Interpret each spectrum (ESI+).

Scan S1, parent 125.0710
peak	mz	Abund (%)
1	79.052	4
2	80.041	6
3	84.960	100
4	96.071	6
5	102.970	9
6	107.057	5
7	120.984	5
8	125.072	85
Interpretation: Ion formula probably C6H9N2O+. The call may need more than this one scan. Elutes at 1.4 min.

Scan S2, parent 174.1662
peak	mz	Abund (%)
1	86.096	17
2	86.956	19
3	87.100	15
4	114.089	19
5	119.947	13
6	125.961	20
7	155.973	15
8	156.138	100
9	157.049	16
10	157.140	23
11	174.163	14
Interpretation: Unknown. Elutes at 1.5 min.

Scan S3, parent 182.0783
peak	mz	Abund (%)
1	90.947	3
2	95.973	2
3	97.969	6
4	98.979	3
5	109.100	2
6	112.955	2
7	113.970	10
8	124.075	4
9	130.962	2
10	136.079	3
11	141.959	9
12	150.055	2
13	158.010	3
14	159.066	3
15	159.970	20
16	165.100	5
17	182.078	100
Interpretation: Reads as inorganic or metal-containing ion. A better scan would help confirm this. Elutes at 1.5 min.

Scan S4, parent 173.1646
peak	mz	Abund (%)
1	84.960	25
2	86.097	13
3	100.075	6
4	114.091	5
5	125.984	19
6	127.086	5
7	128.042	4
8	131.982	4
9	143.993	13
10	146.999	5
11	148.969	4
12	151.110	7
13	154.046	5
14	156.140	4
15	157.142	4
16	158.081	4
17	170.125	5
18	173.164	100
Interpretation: The ion is C9H21N2O+. A better scan would help confirm this. Elutes at 1.8 min.

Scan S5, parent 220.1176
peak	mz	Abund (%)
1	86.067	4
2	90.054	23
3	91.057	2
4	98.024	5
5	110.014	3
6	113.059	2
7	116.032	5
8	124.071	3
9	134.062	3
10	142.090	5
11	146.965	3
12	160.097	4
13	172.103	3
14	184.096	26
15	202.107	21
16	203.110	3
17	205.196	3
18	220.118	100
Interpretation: Likely pantothenic acid, CC(C)(CO)C(O)C(=O)NCCC(=O)O (C9H17NO5, [M+H]+). Likely class: Organooxygen compounds. A better scan would help confirm this. Elutes at 2.0 min.
Peaks: 220.118 = C9H18NO5+ precursor; 202.107 = C9H16NO4+ loss of H2O; 184.096 = C9H14NO3+ loss of 2 H2O; 160.097 = C7H14NO3+ (*CNC(=O)C(O)C(C)(C)CO); 113.059 = C6H9O2+; 98.024 = C4H4NO2+; 90.054 = C3H8NO2+
Structure candidates for C9H17NO5 [M+H]+, most likely first: pantothenic acid, CC(C)(CO)C(O)C(=O)NCCC(=O)O, p=0.87; something else, p=0.13

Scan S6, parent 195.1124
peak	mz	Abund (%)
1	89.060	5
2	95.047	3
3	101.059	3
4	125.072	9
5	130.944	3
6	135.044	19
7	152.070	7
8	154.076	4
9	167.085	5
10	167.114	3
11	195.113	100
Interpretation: Ion C10H15N2O2+, likely [M+H]+ of C10H14N2O2; structure open. Elutes at 2.1 min.
Peaks: 195.113 = C10H15N2O2+ precursor; 152.070 = C8H10NO2+ loss of C2H5N; 135.044 = C8H7O2+ loss of C2H8N2; 101.059 = C5H9O2+ loss of C5H6N2

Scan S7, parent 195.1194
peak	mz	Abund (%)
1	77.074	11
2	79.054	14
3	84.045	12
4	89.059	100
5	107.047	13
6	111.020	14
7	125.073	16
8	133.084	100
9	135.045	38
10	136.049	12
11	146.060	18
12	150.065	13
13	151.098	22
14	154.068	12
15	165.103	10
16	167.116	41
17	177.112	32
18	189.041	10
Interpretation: Fragments with one fitting formula: 79.054 C6H7+. Elutes at 2.2 min.

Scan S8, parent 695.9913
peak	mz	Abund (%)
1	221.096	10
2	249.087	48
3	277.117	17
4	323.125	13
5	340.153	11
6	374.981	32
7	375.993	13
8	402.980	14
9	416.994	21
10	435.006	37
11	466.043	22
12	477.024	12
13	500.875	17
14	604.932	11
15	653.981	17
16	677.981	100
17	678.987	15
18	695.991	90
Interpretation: Mass differences fit H2O to 677.981, C2H2O to 653.981. Elutes at 2.2 min.

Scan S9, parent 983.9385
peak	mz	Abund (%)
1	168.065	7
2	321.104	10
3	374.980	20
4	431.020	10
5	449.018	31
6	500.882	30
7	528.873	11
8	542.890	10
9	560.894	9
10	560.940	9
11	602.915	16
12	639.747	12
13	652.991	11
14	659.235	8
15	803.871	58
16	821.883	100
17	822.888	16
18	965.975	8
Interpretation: Mass differences fit C6H10O5 to 821.883, C6H12O6 to 803.871. Elutes at 2.2 min.

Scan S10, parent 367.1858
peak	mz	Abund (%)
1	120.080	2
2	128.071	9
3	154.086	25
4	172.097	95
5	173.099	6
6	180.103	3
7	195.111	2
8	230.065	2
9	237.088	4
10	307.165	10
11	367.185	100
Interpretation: Ion C18H27N2O6+, likely [M+H]+ of C18H26N2O6; structure open. Elutes at 2.2 min.
Peaks: 367.185 = C18H27N2O6+ precursor; 307.165 = C16H23N2O4+ loss of C2H4O2; 172.097 = C8H14NO3+; 154.086 = C8H12NO2+; 128.071 = C6H10NO2+

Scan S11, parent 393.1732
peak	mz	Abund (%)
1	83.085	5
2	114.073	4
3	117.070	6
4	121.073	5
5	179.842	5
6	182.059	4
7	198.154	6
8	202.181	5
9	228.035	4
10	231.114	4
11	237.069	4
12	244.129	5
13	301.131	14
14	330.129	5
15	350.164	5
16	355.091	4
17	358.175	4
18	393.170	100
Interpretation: Fragments with one fitting formula: 117.070 C9H9+, 83.085 C6H11+. Elutes at 2.2 min.

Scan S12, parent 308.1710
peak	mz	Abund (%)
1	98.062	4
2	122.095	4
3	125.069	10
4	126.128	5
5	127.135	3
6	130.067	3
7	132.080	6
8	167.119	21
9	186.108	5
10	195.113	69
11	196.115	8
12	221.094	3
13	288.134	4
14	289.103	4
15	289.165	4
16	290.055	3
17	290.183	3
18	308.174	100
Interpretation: Fragments with one fitting formula: 132.080 C9H10N+, 126.128 C8H16N+. Elutes at 2.3 min.

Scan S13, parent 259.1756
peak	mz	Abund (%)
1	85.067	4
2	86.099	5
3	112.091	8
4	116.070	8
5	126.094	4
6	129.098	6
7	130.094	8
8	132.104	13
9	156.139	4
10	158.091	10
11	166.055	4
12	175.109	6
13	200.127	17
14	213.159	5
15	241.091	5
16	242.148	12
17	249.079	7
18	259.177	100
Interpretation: Ion C11H23N4O3+, likely [M+H]+ of C11H22N4O3; structure open. Elutes at 2.3 min.

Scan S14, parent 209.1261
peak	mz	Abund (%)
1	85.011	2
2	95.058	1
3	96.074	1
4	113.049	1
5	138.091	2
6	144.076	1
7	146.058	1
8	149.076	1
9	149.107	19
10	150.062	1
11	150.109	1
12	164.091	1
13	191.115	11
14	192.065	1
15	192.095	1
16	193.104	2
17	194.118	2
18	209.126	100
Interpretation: Ion formula probably C9H18N2NaO2+. Elutes at 2.3 min.
Peaks: 209.126 = C9H18N2NaO2+ precursor; 191.115 = C9H16N2NaO+ loss of H2O; 149.107 = C9H13N2+ loss of H5NaO2; 138.091 = C8H12NO+ loss of CH6NNaO; 95.058 = C3H8N2Na+

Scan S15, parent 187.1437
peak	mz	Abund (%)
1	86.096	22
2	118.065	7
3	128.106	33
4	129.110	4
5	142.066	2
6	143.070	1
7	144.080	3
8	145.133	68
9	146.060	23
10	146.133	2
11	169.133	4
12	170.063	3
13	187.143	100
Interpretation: Ion C9H19N2O2+, likely [M+H]+ of C9H18N2O2; structure open. A better scan would help confirm this. Elutes at 2.3 min.
Peaks: 187.143 = C9H19N2O2+ precursor; 169.133 = C9H17N2O+ loss of H2O; 145.133 = C7H17N2O+ loss of C2H2O; 128.106 = C7H14NO+ loss of C2H5NO; 86.096 = C5H12N+
Structure candidates for C9H18N2O2 [M+H]+, most likely first: N-(4-acetamidobutyl)propanamide, CCC(=O)NCCCCNC(C)=O (in silico), p=0.14; something else, p=0.86

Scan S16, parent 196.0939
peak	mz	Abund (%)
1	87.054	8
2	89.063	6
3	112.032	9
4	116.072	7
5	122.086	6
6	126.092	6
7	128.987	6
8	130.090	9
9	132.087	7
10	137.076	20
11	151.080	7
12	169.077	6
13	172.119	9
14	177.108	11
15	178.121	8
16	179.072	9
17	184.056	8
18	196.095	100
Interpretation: The ion is C8H15NNaO3+. This ion alone may not settle the call. Elutes at 2.4 min.

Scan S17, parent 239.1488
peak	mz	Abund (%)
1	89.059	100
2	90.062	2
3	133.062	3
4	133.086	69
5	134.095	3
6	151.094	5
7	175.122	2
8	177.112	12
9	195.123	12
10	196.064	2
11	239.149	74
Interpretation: Likely pentaethylene glycol, OCCOCCOCCOCCOCCO (C10H22O6, [M+H]+). Likely class: Organooxygen compounds. A better scan would help confirm this. Elutes at 2.4 min.
Peaks: 239.149 = C10H23O6+ precursor; 177.112 = C8H17O4+ (*CCOCCOCCOCCO); 133.086 = C6H13O3+ (*CCOCCOCCO); 89.059 = C4H9O2+ (*CCOCCO)
Structure candidates for C10H22O6 [M+H]+, most likely first: pentaethylene glycol, OCCOCCOCCOCCOCCO, p=0.86; something else, p=0.14

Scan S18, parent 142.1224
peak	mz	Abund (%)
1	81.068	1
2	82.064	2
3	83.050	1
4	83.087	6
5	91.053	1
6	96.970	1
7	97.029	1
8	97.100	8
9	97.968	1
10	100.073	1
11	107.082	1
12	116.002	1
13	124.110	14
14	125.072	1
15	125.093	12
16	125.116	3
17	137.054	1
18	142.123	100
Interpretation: The ion is C8H16NO+. A better scan would help confirm this. Elutes at 2.4 min.

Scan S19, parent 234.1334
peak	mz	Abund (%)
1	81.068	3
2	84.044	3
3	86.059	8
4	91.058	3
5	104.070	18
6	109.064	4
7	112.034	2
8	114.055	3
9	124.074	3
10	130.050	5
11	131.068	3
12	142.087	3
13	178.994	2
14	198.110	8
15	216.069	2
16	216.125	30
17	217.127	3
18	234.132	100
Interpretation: The ion is C10H20NO5+. A better scan would help confirm this. Elutes at 2.4 min.

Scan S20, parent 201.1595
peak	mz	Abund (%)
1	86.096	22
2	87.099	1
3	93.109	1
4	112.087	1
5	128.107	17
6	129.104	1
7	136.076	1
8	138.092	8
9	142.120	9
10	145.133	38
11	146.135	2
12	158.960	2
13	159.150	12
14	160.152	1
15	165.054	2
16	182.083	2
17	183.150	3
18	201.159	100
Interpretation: Ion C10H21N2O2+, likely [M+H]+ of C10H20N2O2; structure open. A better scan would help confirm this. Elutes at 2.5 min.
Peaks: 201.159 = C10H21N2O2+ precursor; 159.150 = C8H19N2O+ loss of C2H2O; 145.133 = C7H17N2O+ loss of C3H4O; 138.092 = C8H12NO+ loss of C2H9NO; 128.107 = C7H14NO+ loss of C3H7NO; 86.096 = C5H12N+

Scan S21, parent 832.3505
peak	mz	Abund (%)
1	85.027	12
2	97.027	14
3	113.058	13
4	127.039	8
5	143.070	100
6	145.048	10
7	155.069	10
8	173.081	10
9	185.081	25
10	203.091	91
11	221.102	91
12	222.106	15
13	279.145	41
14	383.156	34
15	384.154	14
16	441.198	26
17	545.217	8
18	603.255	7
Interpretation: Fragments with one fitting formula: 143.070 C7H11O3+, 127.039 C6H7O3+. Elutes at 2.5 min.

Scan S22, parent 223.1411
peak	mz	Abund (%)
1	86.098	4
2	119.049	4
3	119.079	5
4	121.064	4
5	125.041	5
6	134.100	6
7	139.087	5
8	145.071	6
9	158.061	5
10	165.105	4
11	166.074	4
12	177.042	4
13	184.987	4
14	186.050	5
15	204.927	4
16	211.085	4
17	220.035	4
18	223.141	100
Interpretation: The ion is C10H20N2NaO2+. This ion alone may not settle the call. Elutes at 2.5 min.

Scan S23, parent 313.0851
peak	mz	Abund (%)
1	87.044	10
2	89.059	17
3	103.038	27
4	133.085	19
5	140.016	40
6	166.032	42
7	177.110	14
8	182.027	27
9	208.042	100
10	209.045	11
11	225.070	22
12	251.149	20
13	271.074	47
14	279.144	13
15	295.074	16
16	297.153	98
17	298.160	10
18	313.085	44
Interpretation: Likely Acetaminophen mercapturate, CC(=O)Nc1ccc(O)c(SCC(NC(C)=O)C(=O)O)c1 (C13H16N2O5S, [M+H]+). Likely class: Carboxylic acids and derivatives. Elutes at 2.5 min.
Peaks: 313.085 = C13H17N2O5S+ precursor; 295.074 = C13H15N2O4S+ loss of H2O; 271.074 = C11H15N2O4S+ loss of C2H2O; 225.070 = C10H13N2O2S+ loss of C3H4O3; 208.042 = C10H10NO2S+; 182.027 = C8H8NO2S+ (*Sc1cc(NC(C)=O)ccc1O); 166.032 = C8H8NOS+; 140.016 = C6H6NOS+; 133.085 = C6H13O3+; 89.059 = C4H9O2+; 87.044 = C4H7O2+
Structure candidates for C13H16N2O5S [M+H]+, most likely first: Acetaminophen mercapturate, CC(=O)Nc1ccc(O)c(SCC(NC(C)=O)C(=O)O)c1, p=0.72; something else, p=0.28

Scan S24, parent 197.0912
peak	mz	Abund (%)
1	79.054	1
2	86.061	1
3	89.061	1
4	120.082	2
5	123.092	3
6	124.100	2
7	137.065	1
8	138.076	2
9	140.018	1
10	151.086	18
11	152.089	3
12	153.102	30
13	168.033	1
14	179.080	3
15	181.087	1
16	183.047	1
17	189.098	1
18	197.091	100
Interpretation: Mass differences fit H2O to 179.080, CO2 to 153.102, CH2O2 to 151.086. Ranked ion formulas (unconfirmed): C9H13N2O3+ (46% of fragment height). If right, neutral C9H12N2O3, [M+H]+. Assuming C9H13N2O3+: main product ions: 179.080 C9H11N2O2+, 153.102 C8H13N2O+, 151.086 C8H11N2O+, 123.092 C7H11N2+, 86.061 C4H8NO+, 79.054 C6H7+. Elutes at 2.5 min.

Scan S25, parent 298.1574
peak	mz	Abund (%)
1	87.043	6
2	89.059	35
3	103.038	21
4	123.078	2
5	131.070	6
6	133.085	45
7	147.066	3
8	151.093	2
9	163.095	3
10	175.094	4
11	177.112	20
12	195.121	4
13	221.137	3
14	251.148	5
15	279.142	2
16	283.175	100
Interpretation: Fragments with one fitting formula: 89.059 C4H9O2+, 87.043 C4H7O2+. Commonly read as 89.059 (polyethylene glycol unit), though other structures fit. Elutes at 2.5 min.

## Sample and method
Sample origin: Homo sapiens
MS platform: maXis impact HD
Method: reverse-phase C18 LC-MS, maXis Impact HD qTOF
Extract: 90% ethanol-water
Material: stool (fecal swab)
Data set: American Gut Phase 1 - Metabolomics
Keywords: human, stool, fecal, metabolome
